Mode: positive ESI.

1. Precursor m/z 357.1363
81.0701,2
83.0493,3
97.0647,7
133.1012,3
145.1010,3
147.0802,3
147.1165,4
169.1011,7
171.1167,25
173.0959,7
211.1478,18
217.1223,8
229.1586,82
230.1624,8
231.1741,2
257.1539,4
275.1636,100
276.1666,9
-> Tentative composition C17H25O6S+. This scan alone may not settle the call. RT 3.6 min.
Assigned peaks: 97.0647 C6H9O+; 147.1165 C11H15+; 169.1011 C13H13+; 171.1167 C13H15+; 173.0959 C12H13O+; 211.1478 C16H19+; 217.1223 C14H17O2+; 229.1586 C16H21O+; 275.1636 C17H23O3+ (H2O3S lost)

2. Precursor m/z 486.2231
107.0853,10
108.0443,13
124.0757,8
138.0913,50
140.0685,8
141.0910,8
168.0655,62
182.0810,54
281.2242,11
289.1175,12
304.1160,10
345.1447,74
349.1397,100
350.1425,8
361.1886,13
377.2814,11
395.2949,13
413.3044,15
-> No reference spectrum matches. No confident formula. By mass alone: 168.0655 C8H10NO3+, 141.0910 C8H13O2+, 138.0913 C8H12NO+, 124.0757 C7H10NO+, 108.0443 C6H6NO+, 107.0853 C8H11+. RT 3.6 min.

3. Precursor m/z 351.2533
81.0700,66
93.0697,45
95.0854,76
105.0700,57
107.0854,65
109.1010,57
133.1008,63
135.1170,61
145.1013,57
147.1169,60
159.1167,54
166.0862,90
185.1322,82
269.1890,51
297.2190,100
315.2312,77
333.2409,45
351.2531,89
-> C21H35O4+; most likely C21H34O4 as [M+H]+. No structure assigned. RT 3.6 min.
Candidates for C21H34O4 [M+H]+, with the chance of each: Tetrahydrocorticosterone, CC12CC(O)C3C(CCC4CC(O)CCC43C)C1CCC2C(=O)CO, p=29%; Pregnanetriolone, CC(O)C1(O)CCC2C3CCC4CC(O)CCC4(C)C3C(=O)CC21C, p=11%; other, p=60%
Assigned peaks: 81.0700 C6H9+; 93.0697 C7H9+; 95.0854 C7H11+; 105.0700 C8H9+; 107.0854 C8H11+; 109.1010 C8H13+; 133.1008 C10H13+; 135.1170 C10H15+; 145.1013 C11H13+; 147.1169 C11H15+; 159.1167 C12H15+; 185.1322 C14H17+; 269.1890 C19H25O+ (C2H10O3 lost); 315.2312 C21H31O2+ (2 H2O lost); 333.2409 C21H33O3+ (H2O lost); 351.2531 C21H35O4+ precursor

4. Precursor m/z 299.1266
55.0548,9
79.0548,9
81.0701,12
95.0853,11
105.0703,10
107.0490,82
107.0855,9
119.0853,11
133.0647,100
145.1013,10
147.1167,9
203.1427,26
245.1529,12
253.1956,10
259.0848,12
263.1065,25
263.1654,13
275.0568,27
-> Tentative composition C18H19O4+. RT 3.6 min.
Assigned peaks: 55.0548 C4H7+; 79.0548 C6H7+; 81.0701 C6H9+; 95.0853 C7H11+; 105.0703 C8H9+; 107.0490 C7H7O+; 107.0855 C8H11+; 119.0853 C9H11+; 133.0647 C9H9O+; 145.1013 C11H13+; 147.1167 C11H15+; 263.1065 C18H15O2+ (2 H2O lost)

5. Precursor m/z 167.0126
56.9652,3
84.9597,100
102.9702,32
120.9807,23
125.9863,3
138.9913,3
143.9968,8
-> Likely inorganic or metal-containing ion. RT 3.6 min.

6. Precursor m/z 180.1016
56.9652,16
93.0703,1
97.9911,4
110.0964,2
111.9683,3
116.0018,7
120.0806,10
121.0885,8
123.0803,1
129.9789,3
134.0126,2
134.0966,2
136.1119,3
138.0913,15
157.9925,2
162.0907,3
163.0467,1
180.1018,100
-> Ion formula C10H14NO2+; adduct and structure open. RT 3.6 min.
Assigned peaks: 110.0964 C7H12N+ (C3H2O2 lost); 120.0806 C8H10N+ (C2H4O2 lost); 121.0885 C8H11N+•; 123.0803 C8H11O+ (C2H3NO lost); 134.0966 C9H12N+ (CH2O2 lost); 136.1119 C9H14N+ (CO2 lost); 138.0913 C8H12NO+ (C2H2O lost); 162.0907 C10H12NO+ (H2O lost); 180.1018 C10H14NO2+ precursor

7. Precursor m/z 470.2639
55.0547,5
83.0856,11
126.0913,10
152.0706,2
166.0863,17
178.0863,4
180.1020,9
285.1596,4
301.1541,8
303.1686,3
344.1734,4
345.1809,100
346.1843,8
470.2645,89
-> Tentative composition C26H36N3O5+. Possibly formed in the source. RT 3.7 min.
Assigned peaks: 55.0547 C4H7+; 83.0856 C6H11+; 126.0913 C7H12NO+; 166.0863 C9H12NO2+; 180.1020 C10H14NO2+; 285.1596 C17H21N2O2+; 301.1541 C17H21N2O3+; 345.1809 C19H25N2O4+; 470.2645 C26H36N3O5+ precursor

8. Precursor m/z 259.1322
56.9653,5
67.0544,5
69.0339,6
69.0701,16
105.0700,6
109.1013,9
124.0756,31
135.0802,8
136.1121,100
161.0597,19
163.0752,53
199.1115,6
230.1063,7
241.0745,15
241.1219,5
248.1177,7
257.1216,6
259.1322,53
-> Tentative composition C16H19O3+. Another ion of the same compound would help confirm this. RT 3.7 min.

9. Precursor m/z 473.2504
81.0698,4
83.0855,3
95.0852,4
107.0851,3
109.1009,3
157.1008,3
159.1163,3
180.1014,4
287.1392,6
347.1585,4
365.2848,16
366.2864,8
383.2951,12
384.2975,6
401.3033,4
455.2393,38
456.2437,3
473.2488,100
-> C25H38NaO7+; most likely C25H38O7 as [M+Na]+. No structure assigned. RT 3.7 min.

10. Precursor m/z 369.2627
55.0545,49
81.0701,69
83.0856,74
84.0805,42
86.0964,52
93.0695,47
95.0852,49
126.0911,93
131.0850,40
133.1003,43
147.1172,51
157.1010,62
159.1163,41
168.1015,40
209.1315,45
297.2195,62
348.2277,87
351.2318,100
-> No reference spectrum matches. No confident formula. By mass alone: 159.1163 C12H15+, 157.1010 C12H13+, 147.1172 C11H15+, 131.0850 C10H11+, 95.0852 C7H11+, 93.0695 C7H9+, 86.0964 C5H12N+, 84.0805 C5H10N+, 83.0856 C6H11+, 81.0701 C6H9+, 55.0545 C4H7+. Often a marker: 86.0964 (leucine or isoleucine immonium), 84.0805 (lysine or pipecolate immonium); isomers are possible. RT 3.7 min.

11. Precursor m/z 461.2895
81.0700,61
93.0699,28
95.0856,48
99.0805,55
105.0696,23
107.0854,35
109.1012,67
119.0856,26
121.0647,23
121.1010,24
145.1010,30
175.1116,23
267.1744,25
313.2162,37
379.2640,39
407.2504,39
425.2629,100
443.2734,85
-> Ion formula C27H41O6+; adduct and structure open. RT 3.7 min.
Candidates for C27H40O6 [M+H]+, with the chance of each: Lucidenic acid N, CC(CCC(=O)O)C1CC(=O)C2(C)C3=C(C(=O)CC12C)C1(C)CCC(O)C(C)(C)C1CC3O, p=13%; other, p=87%
Assigned peaks: 81.0700 C6H9+; 93.0699 C7H9+; 95.0856 C7H11+; 99.0805 C6H11O+; 105.0696 C8H9+; 107.0854 C8H11+; 109.1012 C8H13+; 119.0856 C9H11+; 121.0647 C8H9O+; 121.1010 C9H13+; 145.1010 C11H13+; 175.1116 C12H15O+; 267.1744 C19H23O+; 313.2162 C21H29O2+; 379.2640 C26H35O2+ (CH6O4 lost)

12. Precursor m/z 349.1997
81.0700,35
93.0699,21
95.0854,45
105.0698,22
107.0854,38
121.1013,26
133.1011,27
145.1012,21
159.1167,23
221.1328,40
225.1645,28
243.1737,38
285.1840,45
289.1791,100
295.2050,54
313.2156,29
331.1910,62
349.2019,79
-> C20H29O5+; most likely C20H28O5 as [M+H]+. No structure assigned. RT 3.7 min.
Candidates for C20H28O5 [M+H]+, with the chance of each: CC(=O)OC1CCC2(C)C(C1)CC1OC3OC(=O)C4(C)CCC2C1C34, p=5%; Gibberellin A53, C=C1CC23CC1(O)CCC2C1(C)CCCC(C)(C(=O)O)C1C3C(=O)O, p=5%; other, p=90%
Assigned peaks: 81.0700 C6H9+; 93.0699 C7H9+; 95.0854 C7H11+; 105.0698 C8H9+; 107.0854 C8H11+; 121.1013 C9H13+; 133.1011 C10H13+; 145.1012 C11H13+; 159.1167 C12H15+; 221.1328 C17H17+; 225.1645 C17H21+; 243.1737 C17H23O+; 285.1840 C19H25O2+ (CH2O2 + H2O lost); 289.1791 C18H25O3+ (C2H4O2 lost); 331.1910 C20H27O4+ (H2O lost); 349.2019 C20H29O5+ precursor

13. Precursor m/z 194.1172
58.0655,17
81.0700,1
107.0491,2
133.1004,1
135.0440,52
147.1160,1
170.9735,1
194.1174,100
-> [M]+ of C11H16NO2; best candidate, uncertain: (4-carboxyphenyl)methyl-trimethylazanium, C[N+](C)(C)Cc1ccc(C(=O)O)cc1. RT 3.7 min.
Candidates for C11H16NO2 [M]+, with the chance of each: (4-carboxyphenyl)methyl-trimethylazanium, C[N+](C)(C)Cc1ccc(C(=O)O)cc1, p=57%; (3-carboxyphenyl)methyl-trimethylazanium, C[N+](C)(C)Cc1cccc(C(=O)O)c1, p=6%; other, p=37%
Assigned peaks: 58.0655 C3H8N+; 135.0440 C8H7O2+ (C3H9N lost); 194.1174 C11H16NO2+ precursor

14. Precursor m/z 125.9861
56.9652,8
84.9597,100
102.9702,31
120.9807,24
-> Likely calcium adduct ion: CaC3H4NO2+. RT 3.7 min.

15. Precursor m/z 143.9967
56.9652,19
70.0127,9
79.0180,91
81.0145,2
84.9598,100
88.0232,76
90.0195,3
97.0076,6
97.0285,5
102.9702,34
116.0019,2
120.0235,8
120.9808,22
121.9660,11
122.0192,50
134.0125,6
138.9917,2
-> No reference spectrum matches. No confident formula. By mass alone: 97.0285 C5H5O2+, 79.0180 C5H3O+. RT 3.7 min.

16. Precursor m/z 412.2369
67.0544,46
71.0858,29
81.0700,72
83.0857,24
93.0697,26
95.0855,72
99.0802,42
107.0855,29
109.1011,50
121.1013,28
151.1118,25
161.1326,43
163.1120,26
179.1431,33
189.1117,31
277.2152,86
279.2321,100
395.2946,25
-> C18H38NO7S+; most likely C18H34O7S as [M+NH4]+. No structure assigned. RT 3.8 min.
Assigned peaks: 67.0544 C5H7+; 71.0858 C5H11+; 81.0700 C6H9+; 83.0857 C6H11+; 93.0697 C7H9+; 95.0855 C7H11+; 99.0802 C6H11O+; 107.0855 C8H11+; 109.1011 C8H13+; 121.1013 C9H13+; 151.1118 C10H15O+; 161.1326 C12H17+; 163.1120 C11H15O+; 179.1431 C12H19O+; 189.1117 C9H17O4+

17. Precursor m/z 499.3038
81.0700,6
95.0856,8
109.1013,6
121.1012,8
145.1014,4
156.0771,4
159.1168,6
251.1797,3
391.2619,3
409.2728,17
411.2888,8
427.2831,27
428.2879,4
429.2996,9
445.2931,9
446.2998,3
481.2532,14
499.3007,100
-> Tentative composition C28H44NaO6+. This spectrum alone may not be enough to confirm it. RT 3.8 min.
Assigned peaks: 81.0700 C6H9+; 95.0856 C7H11+; 109.1013 C8H13+; 121.1012 C9H13+; 145.1014 C11H13+; 159.1168 C12H15+; 251.1797 C19H23+; 446.2998 C25H43NaO5+•; 499.3007 C28H44NaO6+ precursor

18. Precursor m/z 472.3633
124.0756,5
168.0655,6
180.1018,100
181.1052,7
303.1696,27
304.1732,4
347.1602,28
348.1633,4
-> Ion formula C26H50NO6+; adduct and structure open. Class: Steroids and steroid derivatives. This scan alone may not settle the call. RT 3.8 min.
Assigned peaks: 168.0655 C8H10NO3+; 180.1018 C10H14NO2+

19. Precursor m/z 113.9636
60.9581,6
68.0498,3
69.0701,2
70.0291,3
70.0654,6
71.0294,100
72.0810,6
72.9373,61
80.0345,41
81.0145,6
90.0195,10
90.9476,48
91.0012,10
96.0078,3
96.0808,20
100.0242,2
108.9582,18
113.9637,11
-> Likely iron adduct ion: FeC2H4NO+. This scan alone may not settle the call. RT 3.8 min.

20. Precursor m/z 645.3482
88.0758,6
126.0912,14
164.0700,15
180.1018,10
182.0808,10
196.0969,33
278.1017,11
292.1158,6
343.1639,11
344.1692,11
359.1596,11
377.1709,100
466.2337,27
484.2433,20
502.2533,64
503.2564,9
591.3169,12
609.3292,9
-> C33H49N4O9+; most likely C33H48N4O9 as [M+H]+. No structure assigned. RT 3.8 min.
Assigned peaks: 88.0758 C4H10NO+; 126.0912 C7H12NO+; 164.0700 C9H10NO2+; 180.1018 C10H14NO2+; 182.0808 C9H12NO3+; 196.0969 C10H14NO3+; 278.1017 C14H16NO5+; 343.1639 C19H23N2O4+; 359.1596 C19H23N2O5+; 377.1709 C19H25N2O6+; 466.2337 C26H32N3O5+; 484.2433 C26H34N3O6+; 502.2533 C26H36N3O7+; 591.3169 C33H43N4O6+ (3 H2O lost); 609.3292 C33H45N4O7+ (2 H2O lost)

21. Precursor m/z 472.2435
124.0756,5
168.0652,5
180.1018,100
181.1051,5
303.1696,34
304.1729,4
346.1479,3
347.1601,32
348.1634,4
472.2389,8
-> Tentative composition C25H34N3O6+. Another ion of the same compound would help confirm this. RT 3.8 min.
Assigned peaks: 124.0756 C7H10NO+; 168.0652 C8H10NO3+; 180.1018 C10H14NO2+; 303.1696 C17H23N2O3+; 347.1601 C18H23N2O5+; 472.2389 C25H34N3O6+ precursor

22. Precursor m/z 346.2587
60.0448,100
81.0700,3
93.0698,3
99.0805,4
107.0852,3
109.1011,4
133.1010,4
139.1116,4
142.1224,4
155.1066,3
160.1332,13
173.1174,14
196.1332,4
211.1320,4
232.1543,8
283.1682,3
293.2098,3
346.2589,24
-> Tentative composition C18H36NO5+. This scan alone may not settle the call. RT 3.8 min.
Assigned peaks: 60.0448 C2H6NO+; 109.1011 C8H13+; 139.1116 C9H15O+; 142.1224 C8H16NO+; 160.1332 C8H18NO2+; 173.1174 C9H17O3+; 232.1543 C11H22NO4+; 346.2589 C18H36NO5+ precursor

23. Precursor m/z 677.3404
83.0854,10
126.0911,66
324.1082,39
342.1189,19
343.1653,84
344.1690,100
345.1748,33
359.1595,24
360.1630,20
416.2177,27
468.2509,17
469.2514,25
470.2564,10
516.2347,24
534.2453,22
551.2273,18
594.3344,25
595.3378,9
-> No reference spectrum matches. No confident formula. By mass alone: 83.0854 C6H11+. RT 3.8 min.

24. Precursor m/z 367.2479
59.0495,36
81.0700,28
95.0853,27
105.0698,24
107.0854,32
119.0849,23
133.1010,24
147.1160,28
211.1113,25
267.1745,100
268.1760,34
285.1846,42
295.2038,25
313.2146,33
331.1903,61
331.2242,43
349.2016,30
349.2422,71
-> [M+H]+ of C21H34O5; a weak lead is CC12CCC(O)CC1CCC1C2C(O)CC2(C)C1CCC2(O)C(=O)CO or something close to it. Class: Steroids and steroid derivatives. RT 3.8 min.
Candidates for C21H34O5 [M+H]+, with the chance of each: CC12CCC(O)CC1CCC1C2C(O)CC2(C)C1CCC2(O)C(=O)CO, p=37%; other, p=63%
Assigned peaks: 59.0495 C3H7O+; 81.0700 C6H9+; 95.0853 C7H11+; 105.0698 C8H9+; 107.0854 C8H11+; 119.0849 C9H11+; 133.1010 C10H13+; 147.1160 C11H15+; 267.1745 C19H23O+; 285.1846 C19H25O2+ (C2H10O3 lost)

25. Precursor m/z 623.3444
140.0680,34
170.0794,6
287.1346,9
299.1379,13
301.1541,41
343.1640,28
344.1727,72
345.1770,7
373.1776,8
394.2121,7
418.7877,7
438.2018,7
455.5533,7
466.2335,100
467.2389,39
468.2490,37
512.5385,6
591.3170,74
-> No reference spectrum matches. Candidate ion formulas, none certain: C37H48N2NaO5+, score 0.08. Neutral losses: CH4O to 591.3170. RT 3.8 min.

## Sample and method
Sample origin: Rattus norvegicus
MS platform: maXis
Material: feces
Method: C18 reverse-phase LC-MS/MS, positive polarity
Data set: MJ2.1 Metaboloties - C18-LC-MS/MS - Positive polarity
